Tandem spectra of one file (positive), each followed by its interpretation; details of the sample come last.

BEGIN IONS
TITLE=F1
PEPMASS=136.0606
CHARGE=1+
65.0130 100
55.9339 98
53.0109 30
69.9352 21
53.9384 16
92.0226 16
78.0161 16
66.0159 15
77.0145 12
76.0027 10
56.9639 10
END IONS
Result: Composition C5H6N5+; not identified further. A better scan would help confirm this. Some main peaks are unassigned, so the spectrum may be mixed. RT = 0.5 min

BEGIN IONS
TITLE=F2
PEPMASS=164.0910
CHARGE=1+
67.0276 100 C3H3N2+ loss of C4H7N3
66.0207 81
79.0273 48 C4H3N2+ loss of C3H7N3
119.0345 38 C5H3N4+ loss of C2H7N
53.0266 36
54.0228 32
65.0129 29 C3HN2+ loss of C4H9N3
108.0473 28
81.0435 25 C4H5N2+ loss of C3H5N3
93.0301 18
51.0205 15
55.9346 7
56.9660 6
53.0103 6
END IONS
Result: [M+H]+ of C7H9N5; best candidate, uncertain: 6-dimethylaminopurine, CN(C)c1ncnc2nc[nH]c12. (p = 0.68). RT = 0.5 min.
Possible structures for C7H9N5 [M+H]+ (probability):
0.68 6-dimethylaminopurine, CN(C)c1ncnc2nc[nH]c12
0.32 other

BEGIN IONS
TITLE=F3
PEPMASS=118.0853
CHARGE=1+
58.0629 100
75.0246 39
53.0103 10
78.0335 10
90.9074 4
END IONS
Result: Tentative composition C5H12NO2+. Some main peaks are unassigned, so the spectrum may be mixed. RT = 0.5 min

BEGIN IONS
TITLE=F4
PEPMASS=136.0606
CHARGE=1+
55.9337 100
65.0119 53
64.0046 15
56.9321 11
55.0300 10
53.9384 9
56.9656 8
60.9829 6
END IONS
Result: Tentative composition C5H6N5+. Some main peaks are unassigned, so the spectrum may be mixed. RT = 0.4 min

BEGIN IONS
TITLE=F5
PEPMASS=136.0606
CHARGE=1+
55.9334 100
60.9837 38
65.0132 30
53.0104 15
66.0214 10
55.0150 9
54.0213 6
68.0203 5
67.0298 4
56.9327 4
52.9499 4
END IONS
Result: Tentative composition C5H6N5+. Some main peaks are unassigned, so the spectrum may be mixed. RT = 0.5 min

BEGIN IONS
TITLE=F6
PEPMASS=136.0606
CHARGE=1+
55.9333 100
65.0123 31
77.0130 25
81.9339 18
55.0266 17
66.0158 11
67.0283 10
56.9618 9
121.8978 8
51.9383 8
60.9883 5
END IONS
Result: Tentative composition C5H6N5+. Some main peaks are unassigned, so the spectrum may be mixed. RT = 0.4 min

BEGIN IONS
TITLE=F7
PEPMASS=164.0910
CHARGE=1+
66.0207 100
54.0204 57
67.0274 38 C3H3N2+ loss of C4H7N3
54.0314 32
55.0287 23 C2H3N2+
79.0304 22 C4H3N2+ loss of C3H7N3
107.0278 20
51.0216 19 C4H3+
110.9005 17
95.0395 17
69.0287 17
68.0487 16 C4H6N+ loss of C3H4N4
52.0192 14 C3H2N+
92.0221 13
62.0156 13
94.0379 13
53.0228 12
93.0299 12
77.0137 11 C4HN2+ loss of C3H9N3
94.0599 9
55.9346 9
65.0084 7
80.0380 4
END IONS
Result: [M+H]+ of C7H9N5; best candidate, uncertain: 6-dimethylaminopurine, CN(C)c1ncnc2nc[nH]c12. A better scan would help confirm this. (p = 0.63). RT = 0.5 min.
Possible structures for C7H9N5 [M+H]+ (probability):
0.63 6-dimethylaminopurine, CN(C)c1ncnc2nc[nH]c12
0.03 N,N-dimethylpurin-4-amine, CN(C)C12N=CN=CC1=NC=N2
0.34 other

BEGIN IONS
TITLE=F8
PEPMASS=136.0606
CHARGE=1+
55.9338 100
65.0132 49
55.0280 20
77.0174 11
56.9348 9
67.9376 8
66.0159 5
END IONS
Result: Tentative composition C5H6N5+. Some main peaks are unassigned, so the spectrum may be mixed. RT = 0.4 min

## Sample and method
Sample origin: Antarctic bacteria
Mass spectrometer: Agilent QTOF
Medium: ES
Treatment: sodium nitroprusside (SNP)
Dataset: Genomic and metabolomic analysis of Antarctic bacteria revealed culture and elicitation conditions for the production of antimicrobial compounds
